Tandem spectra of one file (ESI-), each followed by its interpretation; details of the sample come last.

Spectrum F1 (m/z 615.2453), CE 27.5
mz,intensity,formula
60.9931,155,CHO3-
88.9881,999,C2HO4-
89.0244,56,C3H5O3-
Result: Tentative composition C32H39O12-. Confidence 0.73.

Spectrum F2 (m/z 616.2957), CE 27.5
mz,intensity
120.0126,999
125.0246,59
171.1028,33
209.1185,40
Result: Tentative formulas, best first: C33H46NO8S- (score 0.75, explains 95%). The first would be C33H47NO8S as [M-H]-. Under C33H46NO8S-: peaks explained: 209.1185 C12H17O3-, 125.0246 C6H5O3-, 120.0126 C3H6NO2S-.

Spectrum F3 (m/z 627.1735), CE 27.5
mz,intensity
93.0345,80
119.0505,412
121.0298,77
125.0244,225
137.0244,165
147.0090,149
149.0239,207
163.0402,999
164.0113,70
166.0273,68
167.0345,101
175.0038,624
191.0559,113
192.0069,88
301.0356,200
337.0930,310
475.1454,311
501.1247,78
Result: Small ions: 137.0244 C7H5O3-, 125.0244 C6H5O3-, 93.0345 C6H5O-. Commonly read as 137.0244 (hydroxybenzoate), though other structures fit.

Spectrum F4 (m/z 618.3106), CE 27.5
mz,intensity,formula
61.9883,53,
120.0126,999,C3H6NO2S-
171.1028,97,C9H15O3-
172.1061,34,
209.1185,66,C12H17O3-
210.1217,41,
Result: Tentative composition C33H48NO8S-. Confidence 0.52.

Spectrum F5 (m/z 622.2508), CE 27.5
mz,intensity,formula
61.9883,999,
417.1924,46,C23H29O7-
Result: Tentative composition C30H40NO13-. Confidence 0.61.

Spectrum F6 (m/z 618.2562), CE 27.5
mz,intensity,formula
59.0138,661,C2H3O2-
61.9883,999,
71.0138,230,C3H3O2-
82.9542,381,
85.0043,384,
89.0243,204,C3H5O3-
96.9601,182,
101.0245,198,C4H5O3-
171.1026,968,C9H15O3-
172.1054,340,
193.2256,169,
209.1189,754,C12H17O3-
210.1217,465,
227.1281,223,
295.0171,170,
457.1879,374,C25H29O8-
542.7771,153,
567.3998,164,
Result: Tentative composition C31H40NO12-. Confidence 0.62.

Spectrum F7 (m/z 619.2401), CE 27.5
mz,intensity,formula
57.0345,199,C3H5O-
59.0138,211,C2H3O2-
73.0295,161,C3H5O2-
109.0661,119,C7H9O-
151.0766,108,C9H11O2-
179.0715,183,C10H11O3-
189.0921,123,C12H13O2-
207.1025,134,C12H15O3-
281.1021,173,
453.2290,191,C27H33O6-
479.2076,291,C28H31O7-
497.2186,443,C28H33O8-
499.1979,603,C27H31O9-
515.2290,657,C28H35O9-
517.2090,122,C27H33O10-
541.2090,124,C29H33O10- loss of C2H6O3
559.2188,999,C29H35O11- loss of C2H4O2
560.2208,118,
Result: Ion C31H39O13-, likely [M+CH3COO]- of C29H36O11; structure open. Confidence 0.72.

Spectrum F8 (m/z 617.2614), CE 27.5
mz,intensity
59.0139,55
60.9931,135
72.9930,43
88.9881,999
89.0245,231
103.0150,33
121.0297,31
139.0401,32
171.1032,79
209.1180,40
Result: Small ions: 171.1032 C9H15O3-, 89.0245 C3H5O3-, 59.0139 C2H3O2-. Commonly read as 89.0245 (lactate), though other structures fit. Tentative formulas, best first: C33H37N4O8- (score 0.16, explains 89%).

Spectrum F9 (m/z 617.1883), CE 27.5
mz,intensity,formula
59.0138,838,C2H3O2-
71.0139,500,C3H3O2-
85.0297,93,C4H5O2-
89.0245,856,C3H5O3-
101.0246,302,C4H5O3-
109.0296,129,C6H5O2-
113.0246,196,C5H5O3-
119.0352,329,C4H7O4-
123.0452,85,C7H7O2-
125.0244,88,C6H5O3-
137.0247,78,C7H5O3-
143.0351,69,C6H7O4-
147.0454,999,C9H7O2-
148.0489,67,
161.0456,103,C6H9O5-
179.0561,351,C6H11O6-
289.0725,407,C15H13O6-
327.1088,530,C15H19O8-
Result: Tentative composition C30H33O14-. Confidence 0.62.

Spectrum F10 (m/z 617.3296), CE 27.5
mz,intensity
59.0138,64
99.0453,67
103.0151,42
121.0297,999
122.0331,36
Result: Small ions: 99.0453 C5H7O2-, 59.0138 C2H3O2-. Tentative formulas, best first: C29H49N2O12- (score 0.37, explains 95%).

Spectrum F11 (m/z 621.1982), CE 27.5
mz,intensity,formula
71.0503,75,C4H7O-
115.0402,285,C5H7O3-
121.0297,156,C7H5O2-
264.0428,31,
265.0507,64,C16H9O4-
293.0461,43,C17H9O5-
297.0765,48,C17H13O5-
325.0718,189,C18H13O6-
353.0667,162,C19H13O7-
368.0906,76,
383.1140,999,C21H19O7-
384.1177,98,
505.1515,149,C28H25O9-
Result: Tentative composition C33H33O12-. Confidence 0.84.

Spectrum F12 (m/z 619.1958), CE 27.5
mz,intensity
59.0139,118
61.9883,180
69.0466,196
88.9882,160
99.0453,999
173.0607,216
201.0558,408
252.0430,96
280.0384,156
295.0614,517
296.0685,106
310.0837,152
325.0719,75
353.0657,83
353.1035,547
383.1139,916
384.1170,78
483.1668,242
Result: Small ions: 99.0453 C5H7O2-, 59.0139 C2H3O2-.

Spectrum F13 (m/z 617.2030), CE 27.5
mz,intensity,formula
96.9603,85,
99.0453,480,C5H7O2-
121.0297,999,C7H5O2-
Result: [M-H]- of C34H34O11; a weak lead is CC=C(C)C(=O)OC1c2cc3c(c(OC)c2-c2c(cc(OC)c(OC)c2O)C(OC(=O)c2ccccc2)C2(CO2)C1C)OCO3 or something close to it. Likely class: Tannins. Confidence 0.51.
Candidates for C34H34O11 [M-H]-, with the chance of each: 13% CC=C(C)C(=O)OC1c2cc3c(c(OC)c2-c2c(cc(OC)c(OC)c2O)C(OC(=O)c2ccccc2)C2(CO2)C1C)OCO3; 87% not listed

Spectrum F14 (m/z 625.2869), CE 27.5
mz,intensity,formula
59.0138,665,C2H3O2-
61.9883,588,
63.9925,39,
72.9931,82,C2HO3-
75.0087,32,
78.9592,80,
87.0453,68,C4H7O2-
89.0245,39,
96.9602,595,
96.9695,147,
375.2190,90,C22H31O5-
463.2354,119,C25H35O8-
537.2709,694,C28H41O10- loss of C3H4O3
538.2708,81,
547.2562,51,C29H39O10- loss of C2H6O3
565.2656,999,C29H41O11- loss of C2H4O2
566.2687,141,
Result: Tentative composition C31H45O13-. Confidence 0.77.

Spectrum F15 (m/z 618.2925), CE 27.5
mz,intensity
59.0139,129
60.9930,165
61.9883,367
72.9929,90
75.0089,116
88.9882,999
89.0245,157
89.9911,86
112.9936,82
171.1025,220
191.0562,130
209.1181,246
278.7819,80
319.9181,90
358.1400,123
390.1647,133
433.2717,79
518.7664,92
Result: Small ions: 171.1025 C9H15O3-, 89.0245 C3H5O3-, 75.0089 C2H3O3-, 72.9929 C2HO3-, 59.0139 C2H3O2-. Commonly read as 89.0245 (lactate), though other structures fit.

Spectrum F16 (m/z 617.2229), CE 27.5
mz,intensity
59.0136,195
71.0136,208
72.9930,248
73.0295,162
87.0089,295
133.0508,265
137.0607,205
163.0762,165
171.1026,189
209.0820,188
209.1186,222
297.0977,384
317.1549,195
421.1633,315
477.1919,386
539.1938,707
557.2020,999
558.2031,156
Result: Neutral losses: C2H4O2 to 557.2020. Small ions: 171.1026 C9H15O3-, 133.0508 C5H9O4-, 87.0089 C3H3O3-, 73.0295 C3H5O2-, 72.9930 C2HO3-, 71.0136 C3H3O2-, 59.0136 C2H3O2-. Tentative formulas, best first: C31H37O13- (score 0.35, explains 87%).

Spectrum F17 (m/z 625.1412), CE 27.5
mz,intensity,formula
59.0138,49,C2H3O2-
121.0297,41,C7H5O2-
125.0246,40,C6H5O3-
151.0037,54,
178.9990,54,
203.0355,44,C11H7O4-
209.0454,38,C10H9O5-
243.0296,67,C13H7O5-
259.0248,83,C13H7O6-
270.0172,42,
271.0248,274,
287.0200,396,
315.0149,698,
316.0223,853,C15H8O8-•
317.0269,65,
330.0386,48,
331.0460,315,C16H11O8-
625.1413,999,precursor
Result: [M-H]- of C27H30O17; a weak lead is myricetin 3-O-[beta-glucosyl-(1->2)-rhamnoside], CC1OC(Oc2c(-c3cc(O)c(O)c(O)c3)oc3cc(O)cc(O)c3c2=O)C(OC2OC(CO)C(O)C(O)C2O)C(O)C1O or something close to it. Likely class: Flavonoids. Confidence 0.52.
Candidates for C27H30O17 [M-H]-, with the chance of each: 22% myricetin 3-O-[beta-glucosyl-(1->2)-rhamnoside], CC1OC(Oc2c(-c3cc(O)c(O)c(O)c3)oc3cc(O)cc(O)c3c2=O)C(OC2OC(CO)C(O)C(O)C2O)C(O)C1O; 13% myricetin-3-rutinoside, CC1OC(OCC2OC(Oc3c(-c4cc(O)c(O)c(O)c4)oc4cc(O)cc(O)c4c3=O)C(O)C(O)C2O)C(O)C(O)C1O; 5% CC1OC(Oc2c(-c3cc(O)c(O)c(O)c3)oc3cc(O)cc(O)c3c2=O)C(O)C(OC2OC(CO)C(O)C(O)C2O)C1O; 60% not listed

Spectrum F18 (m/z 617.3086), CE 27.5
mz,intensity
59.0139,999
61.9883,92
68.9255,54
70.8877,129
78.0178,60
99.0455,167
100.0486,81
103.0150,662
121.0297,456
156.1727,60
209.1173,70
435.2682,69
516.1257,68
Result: Small ions: 99.0455 C5H7O2-, 59.0139 C2H3O2-. Tentative formulas, best first: C32H45N2O10- (score 0.35, explains 60%).

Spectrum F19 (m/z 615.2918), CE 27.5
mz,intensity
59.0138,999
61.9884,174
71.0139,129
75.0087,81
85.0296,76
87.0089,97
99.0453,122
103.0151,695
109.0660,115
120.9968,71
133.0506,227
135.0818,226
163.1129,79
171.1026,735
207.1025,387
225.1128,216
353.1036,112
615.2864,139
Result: Small ions: 171.1026 C9H15O3-, 163.1129 C11H15O-, 135.0818 C9H11O-, 133.0506 C5H9O4-, 109.0660 C7H9O-, 99.0453 C5H7O2-, 87.0089 C3H3O3-, 85.0296 C4H5O2-, 75.0087 C2H3O3-, 71.0139 C3H3O2-, 59.0138 C2H3O2-.

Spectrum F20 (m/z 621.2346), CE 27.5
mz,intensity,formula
99.0453,999,C5H7O2-
121.0296,489,C7H5O2-
267.0662,96,C16H11O4-
283.0603,66,
295.0611,66,C17H11O5-
311.0555,102,
339.0504,71,
341.1035,79,C19H17O6-
351.0871,67,C20H15O6-
354.0742,78,
368.1267,75,
369.0968,238,
384.1214,190,C21H20O7-•
399.1454,548,C22H23O7-
469.1493,98,
484.1750,70,
499.1985,143,C27H31O9-
521.1783,63,
Result: Ion C34H37O11-, likely [M-H]- of C34H38O11; structure open. Confidence 0.80.
Candidates for C34H38O11 [M-H]-, with the chance of each: 29% Renchangianin B, CC=C(C)C(=O)OC1c2cc(OC)c(OC)c(O)c2-c2c(cc(OC)c(OC)c2O)C(OC(=O)c2ccccc2)C(C)(O)C1C; 71% not listed

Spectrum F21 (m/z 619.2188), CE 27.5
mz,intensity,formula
59.0137,40,C2H3O2-
69.0647,85,
83.0503,40,C5H7O-
99.0453,999,C5H7O2-
121.0296,796,C7H5O2-
264.0427,31,
293.0461,81,C17H9O5-
307.0615,31,
308.0688,34,
323.0938,48,C19H15O5-
335.0558,31,
350.0797,34,
351.0865,31,
365.1032,62,C21H17O6-
383.1142,32,
397.1290,91,C22H21O7-
465.1548,38,
497.1827,170,C27H29O9-
Result: [M-H]- of C34H36O11; a weak lead is CC=C(C)C(=O)OC1c2cc3c(c(OC)c2-c2c(cc(OC)c(OC)c2O)C(OC(=O)c2ccccc2)C(C)(O)C1C)OCO3 or something close to it. Likely class: Tannins. Confidence 0.51.

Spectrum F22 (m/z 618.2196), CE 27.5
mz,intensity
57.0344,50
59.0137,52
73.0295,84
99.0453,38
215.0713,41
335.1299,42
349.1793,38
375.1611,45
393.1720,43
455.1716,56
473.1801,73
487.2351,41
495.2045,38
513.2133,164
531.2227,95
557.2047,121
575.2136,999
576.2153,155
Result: Neutral losses: HNCO to 575.2136. Small ions: 73.0295 C3H5O2-, 59.0137 C2H3O2-.

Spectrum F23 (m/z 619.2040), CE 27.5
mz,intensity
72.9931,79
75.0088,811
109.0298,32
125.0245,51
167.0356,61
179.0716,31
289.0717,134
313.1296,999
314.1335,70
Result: Small ions: 125.0245 C6H5O3-, 75.0088 C2H3O3-, 72.9931 C2HO3-.

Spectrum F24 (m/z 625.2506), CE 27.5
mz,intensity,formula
59.0138,55,C2H3O2-
61.9883,91,
151.0035,74,
326.0793,173,C18H14O6-•
327.0874,44,C18H15O6-
341.1026,251,C19H17O6-
342.1079,50,
372.1200,44,
373.1293,157,C20H21O7-
387.1453,142,C21H23O7-
402.1688,72,
447.0725,266,
535.1827,76,C26H31O12- loss of C4H10O2
550.2054,49,
565.1056,53,
565.2292,999,C28H37O12- loss of C2H4O2
566.2333,153,
593.1296,39,
Result: Tentative composition C30H41O14-. Confidence 0.90.

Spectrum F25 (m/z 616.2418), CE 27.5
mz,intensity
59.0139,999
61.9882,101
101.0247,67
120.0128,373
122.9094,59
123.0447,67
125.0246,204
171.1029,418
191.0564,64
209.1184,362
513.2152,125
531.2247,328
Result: Small ions: 171.1029 C9H15O3-, 125.0246 C6H5O3-, 101.0247 C4H5O3-, 59.0139 C2H3O2-. Tentative formulas, best first: C28H42NO12S- (score 0.10, explains 91%).

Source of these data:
Source given for the study: Schisandra chinensis
Acquired on: Q Exactive
Dataset: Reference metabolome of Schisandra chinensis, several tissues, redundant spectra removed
